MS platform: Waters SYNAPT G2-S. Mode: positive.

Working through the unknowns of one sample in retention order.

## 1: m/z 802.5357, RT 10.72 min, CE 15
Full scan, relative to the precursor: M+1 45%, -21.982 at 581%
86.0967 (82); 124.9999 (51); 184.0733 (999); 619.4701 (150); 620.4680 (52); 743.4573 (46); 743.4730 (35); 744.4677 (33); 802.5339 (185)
Best ion formula, uncertain: C44H78NNaO8P+.
Peak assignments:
- 86.0967 C5H12N+
- 802.5339 C44H78NNaO8P+ (precursor)

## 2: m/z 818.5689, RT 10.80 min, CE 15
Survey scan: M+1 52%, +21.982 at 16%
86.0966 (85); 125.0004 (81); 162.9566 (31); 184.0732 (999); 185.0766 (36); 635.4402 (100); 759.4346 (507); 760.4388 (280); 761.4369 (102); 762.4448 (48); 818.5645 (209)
Best ion formula, uncertain: C47H81NO8P+.
Peak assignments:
- 86.0966 C5H12N+
- 125.0004 C2H6O4P+
- 818.5645 C47H81NO8P+ (precursor)

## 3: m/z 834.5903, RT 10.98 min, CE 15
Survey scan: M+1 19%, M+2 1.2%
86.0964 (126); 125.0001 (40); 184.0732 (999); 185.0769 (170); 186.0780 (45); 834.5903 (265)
Likely the lipid PC 40:7 (C48H82NO8P, [M+H]+). The selected precursor is its M+2 isotope peak.
